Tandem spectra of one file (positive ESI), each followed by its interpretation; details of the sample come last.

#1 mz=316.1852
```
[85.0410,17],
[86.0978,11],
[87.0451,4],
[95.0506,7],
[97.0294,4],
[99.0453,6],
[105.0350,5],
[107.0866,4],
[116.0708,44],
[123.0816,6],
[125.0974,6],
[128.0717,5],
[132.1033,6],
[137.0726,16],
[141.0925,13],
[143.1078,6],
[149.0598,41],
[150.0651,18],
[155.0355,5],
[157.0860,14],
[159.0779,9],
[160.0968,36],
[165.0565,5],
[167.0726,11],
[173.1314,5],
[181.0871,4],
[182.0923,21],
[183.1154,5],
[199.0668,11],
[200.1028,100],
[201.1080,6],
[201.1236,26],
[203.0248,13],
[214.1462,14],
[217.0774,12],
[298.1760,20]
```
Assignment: Tentative formulas, best first: C14H26N3O5+, score 0.52. The first would be C14H25N3O5 as [M+H]+. Assuming C14H26N3O5+: fragment formulas: 298.1760 C14H24N3O4+, 201.1236 C9H17N2O3+, 200.1028 C8H14N3O3+, 182.0923 C8H12N3O2+, 160.0968 C7H14NO3+, 157.0860 C8H13O3+, 149.0598 C9H9O2+, 116.0708 C5H10NO2+. Mass differences fit H2O to 298.1760. Observed at 0.9 min.

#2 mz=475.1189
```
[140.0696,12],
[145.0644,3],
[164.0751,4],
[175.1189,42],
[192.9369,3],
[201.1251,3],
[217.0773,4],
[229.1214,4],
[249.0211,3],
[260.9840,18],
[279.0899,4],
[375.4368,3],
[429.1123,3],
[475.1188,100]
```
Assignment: Best ion formula, uncertain: C21H24NaO11+. This ion alone may not settle the call. Observed at 0.9 min.

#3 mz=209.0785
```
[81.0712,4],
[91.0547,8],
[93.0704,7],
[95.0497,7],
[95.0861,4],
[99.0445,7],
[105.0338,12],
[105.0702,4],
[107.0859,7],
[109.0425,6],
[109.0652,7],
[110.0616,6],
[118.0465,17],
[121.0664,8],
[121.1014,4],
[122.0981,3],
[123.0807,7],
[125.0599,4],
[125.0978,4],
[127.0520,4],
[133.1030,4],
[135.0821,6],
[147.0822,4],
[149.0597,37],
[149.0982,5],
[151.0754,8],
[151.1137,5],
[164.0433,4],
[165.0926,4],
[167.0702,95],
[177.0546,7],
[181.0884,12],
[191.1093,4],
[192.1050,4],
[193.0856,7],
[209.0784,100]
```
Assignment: Ion C9H14NaO4+, likely [M+Na]+ of C9H14O4; structure open. This ion alone may not settle the call. Observed at 0.9 min.
Assigned peaks: 91.0547: C7H7+ (C2H7NaO4 lost); 93.0704: C7H9+ (C2H5NaO4 lost); 95.0497: C6H7O+ (C3H7NaO3 lost); 95.0861: C7H11+ (C2H3NaO4 lost); 99.0445: C5H7O2+ (C4H7NaO2 lost); 105.0338: C7H5O+ (C2H9NaO3 lost); 105.0702: C8H9+ (CH5NaO4 lost); 107.0859: C8H11+ (CH3NaO4 lost); 109.0652: C7H9O+ (C2H5NaO3 lost); 125.0599: C7H9O2+ (C2H5NaO2 lost); 149.0597: C9H9O2+ (H5NaO2 lost); 151.0754: C9H11O2+ (H3NaO2 lost); 167.0702: C9H11O3+ (H3NaO lost); 209.0784: C9H14NaO4+ precursor

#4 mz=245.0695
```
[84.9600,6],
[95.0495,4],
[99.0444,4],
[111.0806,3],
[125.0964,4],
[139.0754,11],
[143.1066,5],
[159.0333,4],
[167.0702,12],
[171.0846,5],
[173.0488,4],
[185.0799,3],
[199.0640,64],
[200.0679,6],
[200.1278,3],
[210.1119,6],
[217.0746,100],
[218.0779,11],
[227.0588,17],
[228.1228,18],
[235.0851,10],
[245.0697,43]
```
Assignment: Likely metal adduct ion. A better scan would help confirm this. Observed at 1.0 min.

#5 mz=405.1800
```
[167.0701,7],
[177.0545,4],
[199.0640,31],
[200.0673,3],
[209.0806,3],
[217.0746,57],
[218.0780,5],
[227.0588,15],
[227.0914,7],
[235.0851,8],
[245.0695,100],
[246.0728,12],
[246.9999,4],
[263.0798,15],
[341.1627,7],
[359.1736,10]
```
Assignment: Tentative formulas, best first: C16H29N4O6S+, score 0.19. Observed at 1.0 min.

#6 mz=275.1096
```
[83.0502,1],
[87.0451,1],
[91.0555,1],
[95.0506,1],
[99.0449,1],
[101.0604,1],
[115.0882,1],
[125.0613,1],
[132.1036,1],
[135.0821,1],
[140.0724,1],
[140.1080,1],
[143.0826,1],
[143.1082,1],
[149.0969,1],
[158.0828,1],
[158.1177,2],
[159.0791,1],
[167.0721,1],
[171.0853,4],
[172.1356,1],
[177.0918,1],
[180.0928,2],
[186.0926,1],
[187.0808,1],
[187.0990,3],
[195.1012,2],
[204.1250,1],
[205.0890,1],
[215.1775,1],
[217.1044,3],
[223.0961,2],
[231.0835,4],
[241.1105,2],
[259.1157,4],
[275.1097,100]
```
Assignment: Best ion formula, uncertain: C10H20NaO7+. A better scan would help confirm this. Observed at 1.0 min.

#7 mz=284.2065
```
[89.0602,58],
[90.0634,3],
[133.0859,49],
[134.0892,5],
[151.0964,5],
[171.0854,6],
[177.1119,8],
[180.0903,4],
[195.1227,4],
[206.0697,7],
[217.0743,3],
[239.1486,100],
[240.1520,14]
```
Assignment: [M+NH4]+ of C12H26O6; best candidate, uncertain: 3,6,9,12,15-Pentaoxaheptadecan-1-ol, CCOCCOCCOCCOCCOCCO. Likely class: Organooxygen compounds. Observed at 1.0 min.
Chance of each structure for C12H26O6 [M+NH4]+: 3,6,9,12,15-Pentaoxaheptadecan-1-ol, CCOCCOCCOCCOCCOCCO: 0.54; not listed: 0.46
Assigned peaks: 89.0602: C4H9O2+ (C8H21NO4 lost); 133.0859: C6H13O3+ (C6H17NO3 lost); 151.0964: C6H15O4+ (C6H15NO2 lost); 195.1227: C8H19O5+ (C4H11NO lost); 239.1486: C10H23O6+ (C2H7N lost)

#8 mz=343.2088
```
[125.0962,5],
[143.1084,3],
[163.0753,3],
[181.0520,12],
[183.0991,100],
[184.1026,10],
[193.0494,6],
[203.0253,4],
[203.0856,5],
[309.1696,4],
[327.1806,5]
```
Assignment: Best ion formula, uncertain: C16H32NaO6+. Observed at 1.0 min.
Assigned peaks: 183.0991: C8H16NaO3+ (C8H16O3 lost)

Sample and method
Source given for the study: drinking fountain
Mass spectrometer: Q Exactive
Preparation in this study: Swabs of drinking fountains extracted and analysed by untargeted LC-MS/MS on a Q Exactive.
Material: drinking fountain swab
Setting: public drinking fountain
Dataset: Wide MS Course Human Habitat Group 5
Tags: Metabolomics, Meta-metabolimcs
Accession: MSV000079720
